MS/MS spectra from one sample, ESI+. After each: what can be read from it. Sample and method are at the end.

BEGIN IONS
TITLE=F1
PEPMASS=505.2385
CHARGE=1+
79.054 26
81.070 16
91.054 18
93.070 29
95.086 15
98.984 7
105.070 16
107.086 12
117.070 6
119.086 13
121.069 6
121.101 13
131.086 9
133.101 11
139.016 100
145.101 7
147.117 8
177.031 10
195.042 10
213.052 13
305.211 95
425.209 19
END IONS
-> Fragments with one fitting formula: 93.070 C7H9+, 91.054 C7H7+, 79.054 C6H7+. Possible markers: 91.054 (benzyl or tropylium). RT 515 s.

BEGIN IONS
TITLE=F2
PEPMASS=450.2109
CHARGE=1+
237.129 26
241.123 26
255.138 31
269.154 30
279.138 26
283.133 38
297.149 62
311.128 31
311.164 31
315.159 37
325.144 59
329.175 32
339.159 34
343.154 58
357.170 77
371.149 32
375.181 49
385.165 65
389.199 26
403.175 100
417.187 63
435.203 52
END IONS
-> Ion formula probably C21H33NNaO8+. Another ion of the same compound would help confirm this. (p = 0.73). RT 520 s.

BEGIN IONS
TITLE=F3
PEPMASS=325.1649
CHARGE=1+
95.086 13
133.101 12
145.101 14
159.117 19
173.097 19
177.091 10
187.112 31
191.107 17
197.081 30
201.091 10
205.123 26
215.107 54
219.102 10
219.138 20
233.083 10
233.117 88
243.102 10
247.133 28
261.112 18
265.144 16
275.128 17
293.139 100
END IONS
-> Losses from the precursor: CH4O to 293.139, C2H4O2 to 265.144, C6H12O6 to 145.101. Likely formula C17H24O6 ([M+H]+, ion C17H25O6+). (p = 0.89). RT 532 s.

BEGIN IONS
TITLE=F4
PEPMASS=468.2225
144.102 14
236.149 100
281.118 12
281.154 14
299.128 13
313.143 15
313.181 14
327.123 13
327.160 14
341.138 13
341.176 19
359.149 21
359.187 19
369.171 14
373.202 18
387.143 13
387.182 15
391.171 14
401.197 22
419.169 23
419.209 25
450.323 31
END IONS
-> Fragments with one fitting formula: 144.102 C7H14NO2+. RT 561 s.

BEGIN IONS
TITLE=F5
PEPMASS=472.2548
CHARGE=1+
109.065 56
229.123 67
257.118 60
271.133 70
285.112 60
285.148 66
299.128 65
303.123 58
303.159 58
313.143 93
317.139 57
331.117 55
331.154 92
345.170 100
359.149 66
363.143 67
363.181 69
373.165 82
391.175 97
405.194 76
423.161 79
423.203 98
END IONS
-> Ion formula C23H38NO9+; adduct and structure open. RT 564 s.

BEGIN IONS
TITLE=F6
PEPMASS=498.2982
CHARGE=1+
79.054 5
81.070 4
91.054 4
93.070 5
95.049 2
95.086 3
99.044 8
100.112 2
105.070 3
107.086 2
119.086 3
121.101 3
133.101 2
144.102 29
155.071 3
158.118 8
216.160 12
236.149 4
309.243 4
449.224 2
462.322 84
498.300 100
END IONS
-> Losses from the precursor: HCl to 462.322. Fragments with one fitting formula: 158.118 C8H16NO2+, 144.102 C7H14NO2+, 99.044 C5H7O2+. RT 585 s.

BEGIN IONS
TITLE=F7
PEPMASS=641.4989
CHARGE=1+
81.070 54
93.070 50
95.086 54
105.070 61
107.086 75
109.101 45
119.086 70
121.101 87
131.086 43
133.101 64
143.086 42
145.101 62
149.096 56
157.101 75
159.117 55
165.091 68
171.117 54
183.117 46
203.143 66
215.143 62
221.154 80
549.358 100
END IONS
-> Fragments with one fitting formula: 157.101 C12H13+, 121.101 C9H13+, 107.086 C8H11+. RT 591 s.

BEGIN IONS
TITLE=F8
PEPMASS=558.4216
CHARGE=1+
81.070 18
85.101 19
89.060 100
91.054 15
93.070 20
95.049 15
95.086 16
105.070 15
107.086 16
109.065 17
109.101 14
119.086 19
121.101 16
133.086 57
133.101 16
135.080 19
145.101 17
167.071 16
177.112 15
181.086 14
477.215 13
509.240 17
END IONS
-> Fragments with one fitting formula: 133.086 C6H13O3+, 93.070 C7H9+, 89.060 C4H9O2+. Possible markers: 133.086 (polyethylene glycol unit), 89.060 (polyethylene glycol unit). RT 591 s.

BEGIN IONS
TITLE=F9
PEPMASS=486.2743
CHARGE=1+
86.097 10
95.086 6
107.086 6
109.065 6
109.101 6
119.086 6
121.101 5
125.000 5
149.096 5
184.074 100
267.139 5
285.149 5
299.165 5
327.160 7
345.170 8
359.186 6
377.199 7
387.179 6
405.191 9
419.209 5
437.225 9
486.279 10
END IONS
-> Fragments with one fitting formula: 119.086 C9H11+, 107.086 C8H11+, 86.097 C5H12N+. RT 597 s.

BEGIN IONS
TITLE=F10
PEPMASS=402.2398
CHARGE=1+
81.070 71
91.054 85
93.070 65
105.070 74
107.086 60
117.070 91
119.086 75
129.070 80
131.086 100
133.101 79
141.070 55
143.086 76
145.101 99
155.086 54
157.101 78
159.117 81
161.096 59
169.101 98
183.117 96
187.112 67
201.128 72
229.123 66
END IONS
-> Ion formula probably C21H37ClNO4+. (p = 0.64). RT 602 s.

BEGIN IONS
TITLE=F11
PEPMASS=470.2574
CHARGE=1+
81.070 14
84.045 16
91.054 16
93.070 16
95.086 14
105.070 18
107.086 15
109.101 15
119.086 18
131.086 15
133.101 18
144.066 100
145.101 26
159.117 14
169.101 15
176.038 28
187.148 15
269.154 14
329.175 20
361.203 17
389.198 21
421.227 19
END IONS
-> Fragments with one fitting formula: 145.101 C11H13+, 144.066 C6H10NO3+, 105.070 C8H9+. RT 606 s.

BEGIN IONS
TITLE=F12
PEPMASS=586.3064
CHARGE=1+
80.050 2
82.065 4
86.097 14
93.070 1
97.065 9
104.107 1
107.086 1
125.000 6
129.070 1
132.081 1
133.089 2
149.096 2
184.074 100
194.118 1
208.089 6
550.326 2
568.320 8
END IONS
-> Fragments with one fitting formula: 97.065 C6H9O+, 86.097 C5H12N+. RT 608 s.

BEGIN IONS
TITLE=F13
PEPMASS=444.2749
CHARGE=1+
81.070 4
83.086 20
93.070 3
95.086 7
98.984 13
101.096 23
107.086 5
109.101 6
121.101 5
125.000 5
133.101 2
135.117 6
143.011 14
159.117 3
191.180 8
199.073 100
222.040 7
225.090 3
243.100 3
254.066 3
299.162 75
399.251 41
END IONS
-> Fragments with one fitting formula: 101.096 C6H13O+, 95.086 C7H11+, 83.086 C6H11+. RT 618 s.

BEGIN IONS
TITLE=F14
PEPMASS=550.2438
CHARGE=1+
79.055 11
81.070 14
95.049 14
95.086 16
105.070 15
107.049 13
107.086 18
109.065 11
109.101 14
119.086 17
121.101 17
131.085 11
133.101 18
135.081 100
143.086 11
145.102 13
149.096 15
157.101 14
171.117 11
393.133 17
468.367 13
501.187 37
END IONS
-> Fragments with one fitting formula: 135.081 C9H11O+, 133.101 C10H13+, 107.086 C8H11+. RT 619 s.

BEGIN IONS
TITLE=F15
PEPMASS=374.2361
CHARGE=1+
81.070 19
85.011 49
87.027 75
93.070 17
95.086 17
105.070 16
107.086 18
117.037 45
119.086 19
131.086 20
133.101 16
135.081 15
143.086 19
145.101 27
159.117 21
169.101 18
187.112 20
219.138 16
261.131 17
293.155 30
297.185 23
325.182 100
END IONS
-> Ion formula probably C19H36NO4S+. A better scan would help confirm this. (p = 0.77). RT 624 s.

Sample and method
Source given for the study: Ocean Environmental Samples
Acquired on: Q Exactive
Method: Q Exactive
Setting: ocean, CCE P2107 cruise
Data set: 220420 CCEP2107JA EnvMetabOrbi
MassIVE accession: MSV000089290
